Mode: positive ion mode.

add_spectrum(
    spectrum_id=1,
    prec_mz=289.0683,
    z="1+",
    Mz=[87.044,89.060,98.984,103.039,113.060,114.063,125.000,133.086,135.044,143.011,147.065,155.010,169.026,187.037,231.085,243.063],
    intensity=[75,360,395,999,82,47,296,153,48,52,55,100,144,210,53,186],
    ion=["C4H7O2+","C4H9O2+","H4O4P+","C4H7O3+","C6H9O2+","","C2H6O4P+","C6H13O3+","C8H7O2+","C2H8O5P+","C6H11O4+","C3H8O5P+","C4H10O5P+","C4H12O6P+","","C7H16O7P+"]
)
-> Ion formula probably C8H18O9P+. Confidence 0.59. It comes off at 25 s.
Structure candidates for C8H17O9P [M+H]+, most likely first: PG 2:0, CC(=O)OCC(O)COP(=O)(O)OCC(O)CO 0.10; other 0.90

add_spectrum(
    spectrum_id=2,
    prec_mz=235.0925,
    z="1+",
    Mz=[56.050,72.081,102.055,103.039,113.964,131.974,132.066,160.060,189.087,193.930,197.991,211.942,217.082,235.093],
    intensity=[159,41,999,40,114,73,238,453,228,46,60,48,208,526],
    ion=["C3H6N+","C4H10N+","C4H8NO2+","C4H7O3+","","","C5H10NO3+","C6H10NO4+","C7H13N2O4+","","","","C8H13N2O5+","precursor"]
)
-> Tentatively Ethylenediaminetriacetic acid, O=C(O)CNCCN(CC(=O)O)CC(=O)O (C8H14N2O6, [M+H]+). Class: Carboxylic acids and derivatives. Confidence 0.70. It comes off at 21 s.
Structure candidates for C8H14N2O6 [M+H]+, most likely first: Ethylenediaminetriacetic acid, O=C(O)CNCCN(CC(=O)O)CC(=O)O 0.70; other 0.30

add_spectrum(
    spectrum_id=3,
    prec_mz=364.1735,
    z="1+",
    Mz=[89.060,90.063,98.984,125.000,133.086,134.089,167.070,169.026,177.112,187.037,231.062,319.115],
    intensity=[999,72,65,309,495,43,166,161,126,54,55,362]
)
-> Losses from the precursor: C2H7N to 319.115. By mass alone: 133.086 C6H13O3+, 89.060 C4H9O2+. Possible markers: 133.086 (polyethylene glycol unit), 89.060 (polyethylene glycol unit). It comes off at 29 s.

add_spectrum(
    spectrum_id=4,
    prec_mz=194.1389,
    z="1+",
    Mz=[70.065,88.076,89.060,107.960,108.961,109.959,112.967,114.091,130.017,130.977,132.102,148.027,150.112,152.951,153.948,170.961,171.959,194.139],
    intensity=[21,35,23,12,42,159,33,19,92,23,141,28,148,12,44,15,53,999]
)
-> Ion formula probably C8H20NO4+. This ion alone may not settle the call. It comes off at 17 s.

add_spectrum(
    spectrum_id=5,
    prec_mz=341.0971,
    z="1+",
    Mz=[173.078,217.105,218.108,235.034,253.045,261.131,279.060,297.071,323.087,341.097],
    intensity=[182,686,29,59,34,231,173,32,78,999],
    ion=["C6H14NaO4+","C8H18NaO5+","","C6H13NaO6P+","C6H15NaO7P+","C10H22NaO6+","C8H17NaO7P+","C8H19NaO8P+","C10H21NaO8P+","precursor"]
)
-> Ion formula probably C10H23NaO9P+. This ion alone may not settle the call. Confidence 0.72. It comes off at 28 s.

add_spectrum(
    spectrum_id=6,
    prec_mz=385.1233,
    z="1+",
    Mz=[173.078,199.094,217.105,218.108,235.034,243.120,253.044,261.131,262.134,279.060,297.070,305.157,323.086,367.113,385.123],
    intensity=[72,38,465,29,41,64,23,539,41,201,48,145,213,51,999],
    ion=["C6H14NaO4+","C8H16NaO4+","C8H18NaO5+","","C6H13NaO6P+","C10H20NaO5+","C6H15NaO7P+","C10H22NaO6+","","C8H17NaO7P+","C8H19NaO8P+","C12H26NaO7+","C10H21NaO8P+","C12H25NaO9P+","precursor"]
)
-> Tentatively hexaethylene glycol monophosphate, O=P(O)(O)OCCOCCOCCOCCOCCOCCO (C12H27O10P, [M+Na]+). Class: Organic phosphoric acids and derivatives. Confidence 0.64. It comes off at 32 s.
Structure candidates for C12H27O10P [M+Na]+, most likely first: hexaethylene glycol monophosphate, O=P(O)(O)OCCOCCOCCOCCOCCOCCO 0.64; other 0.36

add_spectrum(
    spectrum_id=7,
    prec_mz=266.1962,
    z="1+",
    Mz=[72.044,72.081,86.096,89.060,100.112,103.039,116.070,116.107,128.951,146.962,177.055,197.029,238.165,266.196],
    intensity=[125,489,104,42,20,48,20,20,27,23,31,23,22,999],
    ion=["C3H6NO+","C4H10N+","C5H12N+","C4H9O2+","C6H14N+","C4H7O3+","C5H10NO2+","C6H14NO+","","","","","C10H24NO5+","precursor"]
)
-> Ion formula probably C12H28NO5+. Confidence 0.62. It comes off at 31 s.

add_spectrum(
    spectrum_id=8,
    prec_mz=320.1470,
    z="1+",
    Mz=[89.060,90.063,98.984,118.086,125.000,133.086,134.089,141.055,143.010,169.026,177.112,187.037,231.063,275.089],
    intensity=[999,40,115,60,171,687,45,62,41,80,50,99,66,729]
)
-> Losses from the precursor: C2H7N to 275.089. By mass alone: 141.055 C7H9O3+, 133.086 C6H13O3+, 118.086 C5H12NO2+, 89.060 C4H9O2+. Possible markers: 133.086 (polyethylene glycol unit), 89.060 (polyethylene glycol unit). It comes off at 24 s.

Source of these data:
Source given for the study: built environment
Instrument: Q Exactive
Sample metadata: material: whiteboard surface swab; surface location: 2nd floor west lounge; method: C18 positive ESI Q Exactive Plus; extract: 50% ethanol; setting: research building
Study: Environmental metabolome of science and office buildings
